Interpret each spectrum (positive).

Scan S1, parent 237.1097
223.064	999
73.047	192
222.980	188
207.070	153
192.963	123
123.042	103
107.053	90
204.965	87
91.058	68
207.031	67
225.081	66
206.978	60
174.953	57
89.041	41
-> Reads as siloxane background ion. The spectrum may be mixed. Retention 8.1 min. Collision energy 32.

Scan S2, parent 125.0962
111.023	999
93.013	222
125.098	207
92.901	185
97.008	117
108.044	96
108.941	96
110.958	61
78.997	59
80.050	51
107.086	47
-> Ion formula C8H13O+; adduct and structure open. Another ion of the same compound would help confirm this. Some main peaks are unassigned, so the spectrum may be mixed. The spectrum may be mixed. Retention 8.1 min. Collision energy 32.

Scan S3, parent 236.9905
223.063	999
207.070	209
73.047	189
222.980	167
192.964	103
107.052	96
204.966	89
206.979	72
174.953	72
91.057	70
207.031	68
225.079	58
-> Reads as siloxane background ion. The spectrum may be mixed. Retention 8.1 min. Collision energy 32.

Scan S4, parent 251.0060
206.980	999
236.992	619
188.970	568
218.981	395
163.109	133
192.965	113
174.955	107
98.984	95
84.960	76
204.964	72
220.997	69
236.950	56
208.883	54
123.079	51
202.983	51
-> Reads as inorganic or metal-containing ion. The spectrum may be mixed. Retention 8.1 min. Collision energy 32.

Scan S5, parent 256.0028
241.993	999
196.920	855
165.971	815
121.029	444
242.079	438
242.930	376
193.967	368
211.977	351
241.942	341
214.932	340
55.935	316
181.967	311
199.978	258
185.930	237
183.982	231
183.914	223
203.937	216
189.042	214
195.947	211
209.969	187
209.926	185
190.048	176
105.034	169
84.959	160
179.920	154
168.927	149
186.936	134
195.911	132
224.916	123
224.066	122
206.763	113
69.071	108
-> Reads as inorganic or metal-containing ion. Retention 8.1 min. Collision energy 32.

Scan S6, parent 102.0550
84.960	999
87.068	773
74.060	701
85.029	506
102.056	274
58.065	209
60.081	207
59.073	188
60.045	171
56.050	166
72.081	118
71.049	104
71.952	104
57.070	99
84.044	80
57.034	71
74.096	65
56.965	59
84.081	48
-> C4H8NO2+; most likely C4H7NO2 as [M+H]+. No structure assigned. The spectrum may be mixed. Retention 8.1 min. Collision energy 32.

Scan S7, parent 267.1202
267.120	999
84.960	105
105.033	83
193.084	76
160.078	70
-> Best ion formula, uncertain: C12H20NaO5+. Another ion of the same compound would help confirm this. Retention 8.1 min. Collision energy 32.

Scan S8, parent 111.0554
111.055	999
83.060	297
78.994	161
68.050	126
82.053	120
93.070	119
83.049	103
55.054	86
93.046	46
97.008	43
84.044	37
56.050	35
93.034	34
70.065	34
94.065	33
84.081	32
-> C5H7N2O+; most likely C5H6N2O as [M+H]+. No structure assigned. The spectrum may be mixed. Retention 8.1 min. Collision energy 32.
Chance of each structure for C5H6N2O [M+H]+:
- Imidazole-4-acetaldehyde, O=CCc1c[nH]cn1, p=0.44
- not listed, p=0.56
Annotated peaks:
- 55.054 C4H7+
- 56.050 C3H6N+
- 68.050 C4H6N+
- 83.060 C4H7N2+
- 84.044 C4H6NO+
- 111.055 precursor

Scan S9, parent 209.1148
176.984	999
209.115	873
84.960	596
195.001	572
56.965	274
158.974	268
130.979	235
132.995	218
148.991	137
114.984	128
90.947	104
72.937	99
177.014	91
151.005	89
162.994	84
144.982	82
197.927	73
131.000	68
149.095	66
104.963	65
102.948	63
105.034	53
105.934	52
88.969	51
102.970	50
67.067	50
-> Best ion formula, uncertain: C10H18NaO3+. This spectrum alone may not be enough to confirm it. Some main peaks are unassigned, so the spectrum may be mixed. The spectrum may be mixed. Retention 8.1 min. Collision energy 32.

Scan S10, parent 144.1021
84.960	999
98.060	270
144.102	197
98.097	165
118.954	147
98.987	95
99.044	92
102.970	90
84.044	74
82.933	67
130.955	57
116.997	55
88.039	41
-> Ion formula C7H14NO2+; adduct and structure open. Some main peaks are unassigned, so the spectrum may be mixed. The spectrum may be mixed. Retention 8.1 min. Collision energy 32.

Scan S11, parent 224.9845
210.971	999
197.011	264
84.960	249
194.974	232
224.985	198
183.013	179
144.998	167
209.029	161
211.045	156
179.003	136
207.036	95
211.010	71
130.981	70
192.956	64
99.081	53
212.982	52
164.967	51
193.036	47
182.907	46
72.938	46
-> Reads as inorganic or metal-containing ion. This scan alone may not settle the call. The spectrum may be mixed. Retention 8.1 min. Collision energy 32.

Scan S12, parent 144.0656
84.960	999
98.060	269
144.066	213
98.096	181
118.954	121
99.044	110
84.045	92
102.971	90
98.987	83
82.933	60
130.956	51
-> Best ion formula, uncertain: C6H10NO3+. This spectrum alone may not be enough to confirm it. Some main peaks are unassigned, so the spectrum may be mixed. The spectrum may be mixed. Retention 8.1 min. Collision energy 32.

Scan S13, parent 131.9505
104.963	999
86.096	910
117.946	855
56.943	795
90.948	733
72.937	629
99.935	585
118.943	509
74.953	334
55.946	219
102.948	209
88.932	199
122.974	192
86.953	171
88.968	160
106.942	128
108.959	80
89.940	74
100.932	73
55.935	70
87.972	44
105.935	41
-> Reads as inorganic or metal-containing ion. The spectrum may be mixed. Retention 8.1 min. Collision energy 32.

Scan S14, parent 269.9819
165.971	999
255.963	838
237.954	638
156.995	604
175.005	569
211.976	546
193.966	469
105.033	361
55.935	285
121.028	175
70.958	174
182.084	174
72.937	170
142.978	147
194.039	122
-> Reads as inorganic or metal-containing ion. Retention 8.1 min. Collision energy 32.

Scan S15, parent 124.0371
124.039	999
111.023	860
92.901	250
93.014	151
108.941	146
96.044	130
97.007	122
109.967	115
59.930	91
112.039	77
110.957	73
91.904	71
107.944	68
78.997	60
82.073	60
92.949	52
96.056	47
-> By mass alone: 96.044 C5H6NO+. No formula scored well. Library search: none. The spectrum may be mixed. Retention 8.1 min. Collision energy 32.

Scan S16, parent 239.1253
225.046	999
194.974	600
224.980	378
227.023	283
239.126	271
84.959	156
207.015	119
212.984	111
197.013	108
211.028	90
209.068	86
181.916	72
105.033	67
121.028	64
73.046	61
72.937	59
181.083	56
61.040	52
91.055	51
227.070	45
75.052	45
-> Reads as siloxane background ion. This scan alone may not settle the call. The spectrum may be mixed. Retention 8.1 min. Collision energy 32.

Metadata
Organism or sample type: Homo sapiens
Mass spectrometer: Thermo Q Exactive HF-X Orbitrap
Run details: material: NIST SRM 1950 blood plasma; run type: standard; chromatography: Reversed phase; Acquity UPLC HSS T3 C18 (100 x 2.1mm, 1.8um)
Data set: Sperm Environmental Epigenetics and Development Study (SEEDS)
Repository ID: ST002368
